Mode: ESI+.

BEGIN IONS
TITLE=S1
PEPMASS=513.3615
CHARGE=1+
103.075 100 C5H11O2+
59.050 53 C3H7O+
89.059 46 C4H9O2+
117.090 36 C6H13O2+
147.101 33 C7H15O3+
101.059 20 C5H9O2+
59.047 17
161.117 16 C8H17O3+
115.075 11 C6H11O2+
267.119 10
383.204 9
325.163 7
209.077 7
175.132 6 C9H19O3+
87.044 5 C4H7O2+
101.096 5 C6H13O+
205.143 4 C10H21O4+
END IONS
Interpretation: Likely formula C25H52O10 ([M+H]+, ion C25H53O10+). Estimated probability 0.90. It comes off at 6.6 min.

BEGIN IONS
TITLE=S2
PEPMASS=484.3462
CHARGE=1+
115.075 100 C6H11O2+
59.049 69 C3H7O+
117.091 62 C6H13O2+
103.075 61 C5H11O2+
101.059 40 C5H9O2+
161.117 27 C8H17O3+
97.064 13 C6H9O+
175.132 11 C9H19O3+
219.159 7 C11H23O4+
87.044 7 C4H7O2+
101.095 5 C6H13O+
57.033 5 C3H5O+
99.080 4 C6H11O+
END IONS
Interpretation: Likely formula C23H46O9 ([M+NH4]+, ion C23H50NO9+). Estimated probability 0.74. It comes off at 6.7 min.

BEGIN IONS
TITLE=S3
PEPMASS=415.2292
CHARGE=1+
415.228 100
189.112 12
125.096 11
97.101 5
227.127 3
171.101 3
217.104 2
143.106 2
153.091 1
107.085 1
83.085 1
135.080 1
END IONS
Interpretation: Low-mass fragments fit 171.101 C9H15O3+, 153.091 C9H13O2+, 143.106 C8H15O2+, 135.080 C9H11O+, 125.096 C8H13O+, 107.085 C8H11+, 97.101 C7H13+, 83.085 C6H11+. Formula candidates: C19H36NaO8+ (score 0.36, explains 100%). It comes off at 6.8 min.

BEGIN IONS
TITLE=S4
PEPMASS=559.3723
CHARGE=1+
559.372 100 precursor
541.361 25 C32H49N2O5+
542.365 8
END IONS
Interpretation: Best ion formula, uncertain: C32H51N2O6+. Estimated probability 0.57. It comes off at 6.8 min.
Possible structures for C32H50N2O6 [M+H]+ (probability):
- CC1CC(C)CC(C)C(O)C(C#N)=CC=CCC(C2CCCC2C(=O)N2CCOCC2)OC(=O)CC(O)C(C)C1 12%
- CC1(C)CC(C(CC(=O)O)NC(=O)CON=C2C=C3CCC4C(CCC5(C)C4CCC5(C)O)C3(C)CC2)CCO1 4%
- something else 84%

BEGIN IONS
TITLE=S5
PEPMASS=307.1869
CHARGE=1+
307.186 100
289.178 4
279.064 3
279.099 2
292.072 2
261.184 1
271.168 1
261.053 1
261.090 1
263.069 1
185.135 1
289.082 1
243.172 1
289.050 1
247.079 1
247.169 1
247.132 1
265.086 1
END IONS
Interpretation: Best ion formula, uncertain: C16H28NaO4+. A better scan would help confirm this. It comes off at 6.9 min.

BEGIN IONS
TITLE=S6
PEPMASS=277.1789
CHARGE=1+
277.179 100 precursor
231.174 58 C16H23O+
123.080 19 C8H11O+
213.163 14 C16H21+
109.064 8 C7H9O+
121.101 6 C9H13+
167.106 5 C10H15O2+
232.177 5
259.169 4 C17H23O2+
97.064 3 C6H9O+
149.096 3 C10H13O+
139.111 3 C9H15O+
173.132 3 C13H17+
111.080 2 C7H11O+
END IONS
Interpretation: [M+H]+ of C17H24O3; best candidate, uncertain: 13-Keto-8(14)-Podocarpen-18-oic acid, CC1(C(=O)O)CCCC2(C)C3CCC(=O)C=C3CCC12. Estimated probability 0.60. It comes off at 6.9 min.
Possible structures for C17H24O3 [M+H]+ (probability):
- 13-Keto-8(14)-Podocarpen-18-oic acid, CC1(C(=O)O)CCCC2(C)C3CCC(=O)C=C3CCC12 60%
- CC1(C(=O)O)CCC2C(CCC3=CC(=O)CCC32C)C1 4%
- CC(C)=C1CC(C)(C(=O)O)C23CCCC12CC(=O)CC3 3%
- something else 33%

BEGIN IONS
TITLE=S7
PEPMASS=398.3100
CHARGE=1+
87.080 100 C5H11O+
59.050 77 C3H7O+
131.106 76 C7H15O2+
73.064 69 C4H9O+
103.075 63 C5H11O2+
145.122 63 C8H17O2+
117.090 58 C6H13O2+
161.117 29 C8H17O3+
147.101 16 C7H15O3+
59.047 16
101.095 16 C6H13O+
89.059 14 C4H9O2+
189.149 9 C10H21O3+
101.059 9 C5H9O2+
115.075 8 C6H11O2+
175.132 8 C9H19O3+
73.029 7 C3H5O2+
219.158 7
END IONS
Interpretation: Best ion formula, uncertain: C19H44NO7+. Estimated probability 0.57. It comes off at 7.1 min.

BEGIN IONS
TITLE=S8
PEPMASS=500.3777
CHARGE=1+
117.090 100 C6H13O2+
59.050 54 C3H7O+
175.132 33 C9H19O3+
103.075 11 C5H11O2+
87.043 11 C4H7O2+
59.047 9
233.174 9 C12H25O4+
115.075 8 C6H11O2+
73.028 8 C3H5O2+
99.080 6 C6H11O+
101.096 5 C6H13O+
135.101 4 C6H15O3+
END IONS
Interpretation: Likely PPG (8), CC(O)COC(C)COC(C)COC(C)COC(C)COC(C)COC(C)COC(C)CO (C24H50O9, [M+NH4]+). Likely class: Organooxygen compounds. Estimated probability 0.85. It comes off at 7.1 min.
Possible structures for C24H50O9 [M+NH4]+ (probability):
- PPG (8), CC(O)COC(C)COC(C)COC(C)COC(C)COC(C)COC(C)COC(C)CO 85%
- something else 15%

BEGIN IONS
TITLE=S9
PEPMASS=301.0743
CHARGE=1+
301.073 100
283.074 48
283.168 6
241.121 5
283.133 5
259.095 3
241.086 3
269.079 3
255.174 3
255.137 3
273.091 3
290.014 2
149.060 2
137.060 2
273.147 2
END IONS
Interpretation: Probably not a sample metabolite as such: calcium adduct ion, CaC12H20NO3Cl+. Estimated probability 0.58. It comes off at 7.4 min.

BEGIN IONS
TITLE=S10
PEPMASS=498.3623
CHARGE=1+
117.090 100 C6H13O2+
115.075 71 C6H11O2+
59.050 53 C3H7O+
175.132 26 C9H19O3+
59.047 14
97.064 10 C6H9O+
233.174 7 C12H25O4+
87.044 6 C4H7O2+
101.059 5 C5H9O2+
101.095 4 C6H13O+
99.080 4 C6H11O+
END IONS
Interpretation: Likely formula C24H48O9 ([M+NH4]+, ion C24H52NO9+). Likely class: Organooxygen compounds. Estimated probability 0.86. It comes off at 7.4 min.

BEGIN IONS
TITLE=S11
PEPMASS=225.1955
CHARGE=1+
225.195 100 precursor
100.112 10 C6H14N+
116.143 10 C7H18N+
219.080 3
197.096 3
207.138 2
205.064 2
143.118 2 C7H15N2O+
207.079 1
197.059 1
183.116 1
169.101 1
179.084 1
165.127 1 C11H17O+
127.075 1
197.131 1
197.201 1 C12H25N2+
207.118 1
END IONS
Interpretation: Tentatively Dicyclohexylurea, O=C(NC1CCCCC1)NC1CCCCC1 or a related isomer (C13H24N2O, [M+H]+). Estimated probability 0.68. It comes off at 7.5 min.
Possible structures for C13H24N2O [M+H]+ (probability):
- Dicyclohexylurea, O=C(NC1CCCCC1)NC1CCCCC1 32%
- something else 68%

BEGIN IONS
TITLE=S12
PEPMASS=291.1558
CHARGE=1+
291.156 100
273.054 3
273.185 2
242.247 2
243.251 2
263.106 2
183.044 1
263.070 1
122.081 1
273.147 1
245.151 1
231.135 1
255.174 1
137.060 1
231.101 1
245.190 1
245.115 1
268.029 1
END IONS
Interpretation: Best ion formula, uncertain: C15H24NaO4+. This ion alone may not settle the call. It comes off at 7.5 min.

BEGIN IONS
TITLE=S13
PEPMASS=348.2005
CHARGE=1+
113.059 100 C6H9O2+
END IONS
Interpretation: [M+NH4]+ of C16H26O7; best candidate, uncertain: Tetraethylene glycol dimethacrylate, C=C(C)C(=O)OCCOCCOCCOCCOC(=O)C(=C)C. Estimated probability 0.67. It comes off at 7.6 min.
Possible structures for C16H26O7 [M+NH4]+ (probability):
- Tetraethylene glycol dimethacrylate, C=C(C)C(=O)OCCOCCOCCOCCOC(=O)C(=C)C 67%
- something else 33%

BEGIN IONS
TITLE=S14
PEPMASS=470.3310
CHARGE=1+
87.043 100 C4H7O2+
117.090 39 C6H13O2+
59.049 37 C3H7O+
382.220 9
457.003 7
175.132 5 C9H19O3+
456.001 5
200.235 4
429.253 4
63.090 4
END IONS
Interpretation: Likely formula C22H44O9 ([M+NH4]+, ion C22H48NO9+). Estimated probability 0.88. It comes off at 7.7 min.

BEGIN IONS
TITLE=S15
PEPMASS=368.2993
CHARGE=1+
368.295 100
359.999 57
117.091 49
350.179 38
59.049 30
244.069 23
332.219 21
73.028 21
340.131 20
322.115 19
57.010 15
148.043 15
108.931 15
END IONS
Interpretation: Ion formula C18H42NO6+; adduct and structure open. This ion alone may not settle the call. It comes off at 7.9 min.

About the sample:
Source given for the study: environmental samples
Acquired on: LTQ Orbitrap Elite
Study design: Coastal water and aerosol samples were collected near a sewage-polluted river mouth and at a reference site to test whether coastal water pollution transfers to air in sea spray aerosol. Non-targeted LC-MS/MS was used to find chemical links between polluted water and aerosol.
Material: sea spray aerosol on filter
Title: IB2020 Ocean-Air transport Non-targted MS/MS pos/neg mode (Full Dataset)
